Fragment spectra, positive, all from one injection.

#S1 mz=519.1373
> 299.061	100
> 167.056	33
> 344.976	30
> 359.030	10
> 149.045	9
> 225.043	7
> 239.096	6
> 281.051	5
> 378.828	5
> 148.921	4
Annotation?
Likely siloxane background ion. Estimated probability 0.95. Eluted at 0.3 min.

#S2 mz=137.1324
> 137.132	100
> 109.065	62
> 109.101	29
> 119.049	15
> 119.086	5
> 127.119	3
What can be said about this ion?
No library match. Formula: undetermined. Small ions: 109.101 C8H13+. Eluted at 0.3 min.

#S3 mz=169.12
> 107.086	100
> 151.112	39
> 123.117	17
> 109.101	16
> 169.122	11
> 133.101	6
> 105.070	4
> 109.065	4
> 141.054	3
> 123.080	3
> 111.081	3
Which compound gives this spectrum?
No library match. Formula: undetermined. Eluted at 0.3 min.

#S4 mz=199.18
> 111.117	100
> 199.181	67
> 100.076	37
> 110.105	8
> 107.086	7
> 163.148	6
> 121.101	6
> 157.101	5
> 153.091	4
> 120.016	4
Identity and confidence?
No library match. Formula: undetermined. Small ions: 111.117 C8H15+, 100.076 C5H10NO+. Eluted at 0.3 min.

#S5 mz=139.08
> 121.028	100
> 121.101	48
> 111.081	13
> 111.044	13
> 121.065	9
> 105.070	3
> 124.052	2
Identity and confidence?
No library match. Formula: undetermined. Eluted at 0.4 min.

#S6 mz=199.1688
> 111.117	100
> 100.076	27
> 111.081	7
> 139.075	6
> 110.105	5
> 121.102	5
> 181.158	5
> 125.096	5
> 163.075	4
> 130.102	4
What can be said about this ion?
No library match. Formula: undetermined. Small ions: 111.117 C8H15+, 111.081 C7H11O+. Eluted at 0.4 min.

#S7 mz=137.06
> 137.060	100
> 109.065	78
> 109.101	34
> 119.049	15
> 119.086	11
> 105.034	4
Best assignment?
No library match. Formula: undetermined. Small ions: 109.065 C7H9O+. Eluted at 0.4 min.

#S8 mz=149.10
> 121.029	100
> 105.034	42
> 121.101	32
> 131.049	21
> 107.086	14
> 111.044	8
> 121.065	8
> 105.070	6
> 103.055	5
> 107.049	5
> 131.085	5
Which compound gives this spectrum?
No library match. Formula: undetermined. Eluted at 0.4 min.

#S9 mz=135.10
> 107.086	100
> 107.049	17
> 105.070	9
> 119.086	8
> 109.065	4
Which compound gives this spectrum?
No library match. Formula: undetermined. Eluted at 0.5 min.

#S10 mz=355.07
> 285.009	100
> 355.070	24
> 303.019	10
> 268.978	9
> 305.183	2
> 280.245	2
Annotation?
Likely siloxane background ion. Estimated probability 0.95. Eluted at 0.5 min.

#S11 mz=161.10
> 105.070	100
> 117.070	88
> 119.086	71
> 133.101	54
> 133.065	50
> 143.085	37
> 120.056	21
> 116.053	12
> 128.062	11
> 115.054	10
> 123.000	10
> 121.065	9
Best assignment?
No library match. Formula: undetermined. Eluted at 0.5 min.

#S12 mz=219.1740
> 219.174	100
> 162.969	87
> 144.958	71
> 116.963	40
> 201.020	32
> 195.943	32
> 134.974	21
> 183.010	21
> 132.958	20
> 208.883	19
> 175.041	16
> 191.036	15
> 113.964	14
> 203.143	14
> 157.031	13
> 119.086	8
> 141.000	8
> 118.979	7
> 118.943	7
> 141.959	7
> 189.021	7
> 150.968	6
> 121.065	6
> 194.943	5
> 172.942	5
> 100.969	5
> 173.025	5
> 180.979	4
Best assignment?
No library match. Formula: undetermined. Small ions: 121.065 C8H9O+, 119.086 C9H11+. Eluted at 0.5 min.

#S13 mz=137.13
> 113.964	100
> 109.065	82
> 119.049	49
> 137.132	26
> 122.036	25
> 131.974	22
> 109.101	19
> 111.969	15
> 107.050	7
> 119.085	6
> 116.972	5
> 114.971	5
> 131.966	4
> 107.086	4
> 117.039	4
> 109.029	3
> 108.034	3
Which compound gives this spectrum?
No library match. Formula: undetermined. Eluted at 0.5 min.

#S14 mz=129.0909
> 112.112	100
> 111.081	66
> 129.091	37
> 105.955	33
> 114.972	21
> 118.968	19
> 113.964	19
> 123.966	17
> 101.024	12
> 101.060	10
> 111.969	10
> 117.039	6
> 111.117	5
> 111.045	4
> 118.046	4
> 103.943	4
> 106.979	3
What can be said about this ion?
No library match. Formula: undetermined. Small ions: 111.081 C7H11O+, 101.060 C5H9O2+. Eluted at 0.5 min.

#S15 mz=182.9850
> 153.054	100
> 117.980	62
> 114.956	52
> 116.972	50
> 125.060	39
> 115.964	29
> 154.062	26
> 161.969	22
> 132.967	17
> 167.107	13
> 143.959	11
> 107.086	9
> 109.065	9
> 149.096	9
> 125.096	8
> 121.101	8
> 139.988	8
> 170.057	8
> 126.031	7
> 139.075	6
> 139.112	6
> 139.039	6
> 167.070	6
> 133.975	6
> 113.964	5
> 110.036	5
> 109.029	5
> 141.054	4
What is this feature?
Likely inorganic or metal-containing ion. A better scan would help confirm this. Estimated probability 0.78. Eluted at 0.6 min.

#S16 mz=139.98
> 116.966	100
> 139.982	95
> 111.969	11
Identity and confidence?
Likely inorganic or metal-containing ion. A better scan would help confirm this. Estimated probability 0.78. Eluted at 0.6 min.

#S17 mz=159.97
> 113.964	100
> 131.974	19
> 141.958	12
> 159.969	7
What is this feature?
Likely inorganic or metal-containing ion. Estimated probability 0.80. Eluted at 0.6 min.

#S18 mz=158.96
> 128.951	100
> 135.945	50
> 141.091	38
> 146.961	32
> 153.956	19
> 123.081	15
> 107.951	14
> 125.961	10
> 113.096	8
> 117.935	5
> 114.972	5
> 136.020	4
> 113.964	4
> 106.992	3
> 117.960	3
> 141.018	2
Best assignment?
Likely inorganic or metal-containing ion. Estimated probability 0.80. Eluted at 0.6 min.

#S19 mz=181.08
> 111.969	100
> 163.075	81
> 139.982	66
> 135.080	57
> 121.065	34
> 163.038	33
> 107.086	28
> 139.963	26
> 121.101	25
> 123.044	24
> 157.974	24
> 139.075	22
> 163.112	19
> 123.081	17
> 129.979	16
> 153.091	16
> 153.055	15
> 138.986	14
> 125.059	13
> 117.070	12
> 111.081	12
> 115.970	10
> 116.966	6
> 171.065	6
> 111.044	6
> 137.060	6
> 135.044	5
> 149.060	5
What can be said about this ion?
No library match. Formula: undetermined. Small ions: 121.101 C9H13+, 117.070 C9H9+, 107.086 C8H11+. Eluted at 0.6 min.

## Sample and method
Listed for the study as a whole: Homo sapiens, Felis catus
Instrument: qExactive
Method: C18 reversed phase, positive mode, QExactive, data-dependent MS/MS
Extract: 70% methanol swab extract
Study: Fermentation Festival Samples GNPS
Keywords: Fermentation
